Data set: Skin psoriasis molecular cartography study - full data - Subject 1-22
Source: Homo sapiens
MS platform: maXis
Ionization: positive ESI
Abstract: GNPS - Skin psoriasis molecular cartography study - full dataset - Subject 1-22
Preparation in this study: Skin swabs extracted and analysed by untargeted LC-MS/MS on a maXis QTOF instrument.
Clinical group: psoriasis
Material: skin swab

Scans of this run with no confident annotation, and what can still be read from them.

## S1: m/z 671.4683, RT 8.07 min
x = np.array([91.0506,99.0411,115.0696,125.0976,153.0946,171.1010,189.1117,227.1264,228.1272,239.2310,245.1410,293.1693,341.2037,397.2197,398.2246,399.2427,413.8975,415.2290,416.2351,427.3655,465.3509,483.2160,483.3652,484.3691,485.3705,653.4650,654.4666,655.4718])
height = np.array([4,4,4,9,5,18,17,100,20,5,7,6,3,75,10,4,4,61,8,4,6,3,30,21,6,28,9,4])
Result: Best ion formula, uncertain: C37H67O10+.
Peak assignments: m/z 171.1010 C9H15O3+ | m/z 189.1117 C9H17O4+ | m/z 227.1264 C12H19O4+ | m/z 397.2197 C21H33O7+ | m/z 415.2290 C21H35O8+ | m/z 483.3652 C28H51O6+ | m/z 653.4650 C37H65O9+ (H2O lost)

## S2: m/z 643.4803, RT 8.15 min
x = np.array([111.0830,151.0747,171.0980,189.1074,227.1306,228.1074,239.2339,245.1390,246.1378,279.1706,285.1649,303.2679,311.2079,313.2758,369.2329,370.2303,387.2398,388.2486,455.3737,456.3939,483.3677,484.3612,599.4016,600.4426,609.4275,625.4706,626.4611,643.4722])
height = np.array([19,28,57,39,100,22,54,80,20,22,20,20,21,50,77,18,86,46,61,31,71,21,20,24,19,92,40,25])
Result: The ion is C36H67O9+. A better scan would help confirm this.

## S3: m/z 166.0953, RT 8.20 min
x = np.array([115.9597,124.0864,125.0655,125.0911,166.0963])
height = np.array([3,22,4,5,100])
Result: Likely formula C6H13N3O ([M+Na]+, ion C6H13N3NaO+). A better scan would help confirm this. Confidence 0.74.
Peak assignments: m/z 124.0864 C6H10N3+ (H3NaO lost) | m/z 166.0963 C6H13N3NaO+ (precursor)

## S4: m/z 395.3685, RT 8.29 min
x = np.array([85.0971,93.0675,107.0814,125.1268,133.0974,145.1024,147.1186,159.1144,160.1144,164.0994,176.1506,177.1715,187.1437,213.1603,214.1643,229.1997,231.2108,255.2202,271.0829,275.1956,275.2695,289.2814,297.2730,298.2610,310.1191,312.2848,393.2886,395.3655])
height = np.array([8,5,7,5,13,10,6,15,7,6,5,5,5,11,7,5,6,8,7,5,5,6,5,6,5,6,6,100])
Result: Best ion formula, uncertain: C29H47+. A better scan would help confirm this.

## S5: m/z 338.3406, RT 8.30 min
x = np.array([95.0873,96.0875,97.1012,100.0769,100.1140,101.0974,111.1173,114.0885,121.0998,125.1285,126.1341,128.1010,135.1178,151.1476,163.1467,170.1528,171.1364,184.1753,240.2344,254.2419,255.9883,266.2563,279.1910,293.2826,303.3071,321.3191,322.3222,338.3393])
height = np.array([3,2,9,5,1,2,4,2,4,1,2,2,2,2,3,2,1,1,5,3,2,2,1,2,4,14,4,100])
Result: The ion is C22H44NO+.

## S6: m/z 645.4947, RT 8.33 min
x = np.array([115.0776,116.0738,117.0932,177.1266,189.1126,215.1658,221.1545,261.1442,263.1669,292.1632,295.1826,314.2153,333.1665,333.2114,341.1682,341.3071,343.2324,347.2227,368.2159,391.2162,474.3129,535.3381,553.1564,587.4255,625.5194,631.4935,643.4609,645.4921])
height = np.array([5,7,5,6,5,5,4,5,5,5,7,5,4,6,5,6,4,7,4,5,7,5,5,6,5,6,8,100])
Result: Best ion formula, uncertain: C34H70NaO9+. This ion alone may not settle the call.

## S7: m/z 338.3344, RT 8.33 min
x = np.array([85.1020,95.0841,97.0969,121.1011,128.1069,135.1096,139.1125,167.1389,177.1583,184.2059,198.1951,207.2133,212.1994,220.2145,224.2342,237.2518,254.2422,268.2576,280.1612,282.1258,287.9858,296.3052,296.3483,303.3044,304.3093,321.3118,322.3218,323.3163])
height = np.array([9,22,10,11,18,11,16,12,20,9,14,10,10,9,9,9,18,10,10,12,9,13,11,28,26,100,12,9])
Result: Low-mass fragments fit 121.1011 C9H13+, 85.1020 C6H13+.

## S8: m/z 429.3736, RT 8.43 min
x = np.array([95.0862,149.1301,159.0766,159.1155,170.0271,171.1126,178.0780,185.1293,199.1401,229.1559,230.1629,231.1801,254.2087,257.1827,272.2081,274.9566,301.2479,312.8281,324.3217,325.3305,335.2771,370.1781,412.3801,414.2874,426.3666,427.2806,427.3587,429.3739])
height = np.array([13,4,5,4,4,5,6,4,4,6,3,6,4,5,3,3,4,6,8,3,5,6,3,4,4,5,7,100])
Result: Best ion formula, uncertain: C29H49O2+.

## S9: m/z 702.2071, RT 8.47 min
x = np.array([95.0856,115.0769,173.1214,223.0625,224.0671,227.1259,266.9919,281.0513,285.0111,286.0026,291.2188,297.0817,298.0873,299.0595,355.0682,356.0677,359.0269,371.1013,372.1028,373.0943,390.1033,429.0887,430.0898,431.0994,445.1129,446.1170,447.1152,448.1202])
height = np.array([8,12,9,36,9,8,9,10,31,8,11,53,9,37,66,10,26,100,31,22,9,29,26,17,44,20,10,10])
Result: Reads as siloxane background ion. A better scan would help confirm this. Confidence 0.87.

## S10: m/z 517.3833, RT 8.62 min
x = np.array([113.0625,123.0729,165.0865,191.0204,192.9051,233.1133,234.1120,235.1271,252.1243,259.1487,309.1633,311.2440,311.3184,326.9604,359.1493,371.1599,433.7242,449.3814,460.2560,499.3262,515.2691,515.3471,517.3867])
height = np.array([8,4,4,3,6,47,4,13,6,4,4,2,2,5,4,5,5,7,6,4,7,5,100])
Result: Best ion formula, uncertain: C30H54NaO5+. A better scan would help confirm this.

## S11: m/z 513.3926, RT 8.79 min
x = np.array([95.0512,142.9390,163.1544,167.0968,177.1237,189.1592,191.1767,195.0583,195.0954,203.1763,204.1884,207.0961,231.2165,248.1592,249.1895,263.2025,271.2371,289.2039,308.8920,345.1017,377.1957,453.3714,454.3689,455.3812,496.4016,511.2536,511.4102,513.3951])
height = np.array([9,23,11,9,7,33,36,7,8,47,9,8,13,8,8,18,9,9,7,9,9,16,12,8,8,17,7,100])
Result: The ion is C33H53O4+. A better scan would help confirm this. Much of the strong signal is not assigned to this ion.

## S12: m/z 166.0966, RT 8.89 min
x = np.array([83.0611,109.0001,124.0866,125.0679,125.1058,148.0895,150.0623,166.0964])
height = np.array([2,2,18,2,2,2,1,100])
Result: Likely formula C8H11N3O ([M+H]+, ion C8H12N3O+). A better scan would help confirm this. Confidence 0.77.
Peak assignments: m/z 83.0611 C4H7N2+ (C4H5NO lost) | m/z 124.0866 C6H10N3+ (C2H2O lost) | m/z 166.0964 C8H12N3O+ (precursor)

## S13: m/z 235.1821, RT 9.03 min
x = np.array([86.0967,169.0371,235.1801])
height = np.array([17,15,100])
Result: Likely formula C14H22N2O ([M+H]+, ion C14H23N2O+). A better scan would help confirm this. Confidence 0.81.
Peak assignments: m/z 86.0967 C5H12N+ | m/z 235.1801 C14H23N2O+ (precursor)

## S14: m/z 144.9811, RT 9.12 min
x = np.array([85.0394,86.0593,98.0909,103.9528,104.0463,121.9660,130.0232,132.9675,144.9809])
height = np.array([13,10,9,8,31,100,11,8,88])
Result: Best ion formula, uncertain: C2H7ClO3P+. A better scan would help confirm this. Much of the strong signal is not assigned to this ion.

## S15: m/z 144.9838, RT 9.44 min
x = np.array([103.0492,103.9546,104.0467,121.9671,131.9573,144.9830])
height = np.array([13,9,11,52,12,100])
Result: Reads as inorganic or metal-containing ion. Confidence 0.80.

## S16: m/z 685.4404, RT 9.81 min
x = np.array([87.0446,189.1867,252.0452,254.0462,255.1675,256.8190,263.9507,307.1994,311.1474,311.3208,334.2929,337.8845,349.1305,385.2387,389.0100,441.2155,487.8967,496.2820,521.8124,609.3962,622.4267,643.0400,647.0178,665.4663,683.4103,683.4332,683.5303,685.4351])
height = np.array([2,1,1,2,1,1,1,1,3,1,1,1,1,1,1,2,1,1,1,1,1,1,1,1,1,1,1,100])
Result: Best ion formula, uncertain: C42H63NaO4P+. This ion alone may not settle the call.

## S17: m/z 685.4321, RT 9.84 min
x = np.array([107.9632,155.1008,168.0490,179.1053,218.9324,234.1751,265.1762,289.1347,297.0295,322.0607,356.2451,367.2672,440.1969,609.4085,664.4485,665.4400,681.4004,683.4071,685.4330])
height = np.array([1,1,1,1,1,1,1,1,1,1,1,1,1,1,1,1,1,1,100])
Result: The ion is C42H63NaO4P+. This ion alone may not settle the call.
